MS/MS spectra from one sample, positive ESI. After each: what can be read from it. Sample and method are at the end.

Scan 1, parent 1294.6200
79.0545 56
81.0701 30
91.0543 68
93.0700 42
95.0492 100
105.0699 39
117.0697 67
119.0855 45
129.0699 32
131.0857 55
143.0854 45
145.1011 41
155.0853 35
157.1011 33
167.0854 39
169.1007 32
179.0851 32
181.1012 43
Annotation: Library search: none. Formula: undetermined. Fragments with one fitting formula: 169.1007 C13H13+, 157.1011 C12H13+, 155.0853 C12H11+, 145.1011 C11H13+, 143.0854 C11H11+, 131.0857 C10H11+, 129.0699 C10H9+, 119.0855 C9H11+, 117.0697 C9H9+, 105.0699 C8H9+, 95.0492 C6H7O+, 93.0700 C7H9+, 91.0543 C7H7+, 81.0701 C6H9+, 79.0545 C6H7+. Possible markers: 91.0543 (benzyl or tropylium). It comes off at 238 s.

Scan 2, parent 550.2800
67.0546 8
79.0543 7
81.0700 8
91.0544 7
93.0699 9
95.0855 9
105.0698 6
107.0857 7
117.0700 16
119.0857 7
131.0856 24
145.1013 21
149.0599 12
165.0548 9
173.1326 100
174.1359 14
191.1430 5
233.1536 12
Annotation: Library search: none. Formula candidates: C32H40NO7+ 0.65. Under C32H40NO7+: fragment formulas: 233.1536 C15H21O2+, 191.1430 C13H19O+, 173.1326 C13H17+, 165.0548 C9H9O3+, 149.0599 C9H9O2+, 145.1013 C11H13+, 131.0856 C10H11+, 119.0857 C9H11+, 117.0700 C9H9+, 107.0857 C8H11+, 105.0698 C8H9+, 95.0855 C7H11+, 93.0699 C7H9+, 91.0544 C7H7+, 81.0700 C6H9+, 79.0543 C6H7+, 67.0546 C5H7+. It comes off at 219 s.

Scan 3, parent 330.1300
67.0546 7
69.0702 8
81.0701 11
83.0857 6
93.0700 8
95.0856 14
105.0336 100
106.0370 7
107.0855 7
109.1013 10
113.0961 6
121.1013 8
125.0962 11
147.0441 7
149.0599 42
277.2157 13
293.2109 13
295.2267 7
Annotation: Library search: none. Formula candidates: C13H20N3O7+ 0.82. If right, neutral C13H19N3O7, [M+H]+. Under C13H20N3O7+: main product ions: 149.0599 C9H9O2+, 147.0441 C9H7O2+, 125.0962 C8H13O+, 121.1013 C9H13+, 113.0961 C7H13O+, 109.1013 C8H13+, 107.0855 C8H11+, 105.0336 C7H5O+, 95.0856 C7H11+, 93.0700 C7H9+, 83.0857 C6H11+, 81.0701 C6H9+, 69.0702 C5H9+, 67.0546 C5H7+. It comes off at 207 s.

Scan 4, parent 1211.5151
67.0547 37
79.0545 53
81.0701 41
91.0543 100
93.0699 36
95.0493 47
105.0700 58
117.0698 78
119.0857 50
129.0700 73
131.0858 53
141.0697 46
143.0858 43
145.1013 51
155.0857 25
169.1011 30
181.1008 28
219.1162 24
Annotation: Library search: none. Formula: undetermined. Fragments with one fitting formula: 169.1011 C13H13+, 155.0857 C12H11+, 145.1013 C11H13+, 143.0858 C11H11+, 141.0697 C11H9+, 131.0858 C10H11+, 129.0700 C10H9+, 119.0857 C9H11+, 117.0698 C9H9+, 105.0700 C8H9+, 95.0493 C6H7O+, 93.0699 C7H9+, 91.0543 C7H7+, 81.0701 C6H9+, 79.0545 C6H7+, 67.0547 C5H7+. Possible markers: 91.0543 (benzyl or tropylium). It comes off at 239 s.

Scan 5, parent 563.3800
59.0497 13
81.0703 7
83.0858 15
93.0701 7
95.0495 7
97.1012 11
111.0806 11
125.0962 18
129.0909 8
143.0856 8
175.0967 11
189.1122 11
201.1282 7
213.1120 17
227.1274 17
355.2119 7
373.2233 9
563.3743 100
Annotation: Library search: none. Formula candidates: C29H55O10+ 0.62; C30H51N4O6+ 0.30. If right, neutral C29H54O10, [M+H]+. Under C29H55O10+: peaks explained: 373.2233 C19H33O7+, 227.1274 C12H19O4+, 213.1120 C11H17O4+, 201.1282 C14H17O+, 189.1122 C9H17O4+, 175.0967 C8H15O4+, 143.0856 C11H11+, 129.0909 C7H13O2+, 125.0962 C8H13O+, 111.0806 C7H11O+, 97.1012 C7H13+, 95.0495 C6H7O+, 93.0701 C7H9+, 83.0858 C6H11+, 81.0703 C6H9+, 59.0497 C3H7O+. It comes off at 200 s.

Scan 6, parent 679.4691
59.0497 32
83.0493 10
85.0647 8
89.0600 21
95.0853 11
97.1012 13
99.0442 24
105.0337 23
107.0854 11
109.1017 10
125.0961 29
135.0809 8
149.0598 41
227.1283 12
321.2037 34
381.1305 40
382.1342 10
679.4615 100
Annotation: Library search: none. Formula: undetermined. Fragments with one fitting formula: 135.0809 C9H11O+, 125.0961 C8H13O+, 109.1017 C8H13+, 107.0854 C8H11+, 99.0442 C5H7O2+, 97.1012 C7H13+, 95.0853 C7H11+, 89.0600 C4H9O2+, 83.0493 C5H7O+, 59.0497 C3H7O+. Possible markers: 89.0600 (polyethylene glycol unit). It comes off at 224 s.

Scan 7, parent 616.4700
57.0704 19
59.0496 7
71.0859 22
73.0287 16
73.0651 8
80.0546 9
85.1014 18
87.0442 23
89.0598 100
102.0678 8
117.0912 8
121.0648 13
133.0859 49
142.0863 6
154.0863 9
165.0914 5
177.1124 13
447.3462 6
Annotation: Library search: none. Formula: undetermined. Fragments with one fitting formula: 154.0863 C8H12NO2+, 142.0863 C7H12NO2+, 133.0859 C6H13O3+, 121.0648 C8H9O+, 117.0912 C6H13O2+, 89.0598 C4H9O2+, 87.0442 C4H7O2+, 85.1014 C6H13+, 73.0651 C4H9O+, 73.0287 C3H5O2+, 71.0859 C5H11+, 59.0496 C3H7O+, 57.0704 C4H9+. Possible markers: 133.0859 (polyethylene glycol unit), 89.0598 (polyethylene glycol unit). It comes off at 249 s.

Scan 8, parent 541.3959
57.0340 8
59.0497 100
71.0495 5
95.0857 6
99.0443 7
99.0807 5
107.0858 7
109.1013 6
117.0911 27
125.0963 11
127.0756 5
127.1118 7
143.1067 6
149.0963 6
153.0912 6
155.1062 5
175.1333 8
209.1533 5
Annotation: [M+H]+ of C27H56O10, probably PPG (9), CC(O)COC(C)COC(C)COC(C)COC(C)COC(C)COC(C)COC(C)COC(C)CO. It comes off at 200 s.
Peaks:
  57.0340 = C3H5O+
  59.0497 = C3H7O+
  71.0495 = C4H7O+
  95.0857 = C7H11+
  99.0443 = C5H7O2+
  99.0807 = C6H11O+
  107.0858 = C8H11+
  109.1013 = C8H13+
  117.0911 = C6H13O2+
  125.0963 = C8H13O+
  127.0756 = C7H11O2+
  127.1118 = C8H15O+
  143.1067 = C8H15O2+
  149.0963 = C10H13O+
  153.0912 = C9H13O2+
  155.1062 = C9H15O2+
  175.1333 = C9H19O3+
  209.1533 = C13H21O2+
Chance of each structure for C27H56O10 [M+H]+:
  PPG (9), CC(O)COC(C)COC(C)COC(C)COC(C)COC(C)COC(C)COC(C)COC(C)CO (83%)
  something else (17%)

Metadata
Source: Homo sapiens
Instrument: Q Exactive
Material: oral cavity swab
Extract: ethanol-water (9:1)
Time: day 0
Method: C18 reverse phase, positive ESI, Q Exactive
Tags: SEED, untargeted metabolomics, fecal
MassIVE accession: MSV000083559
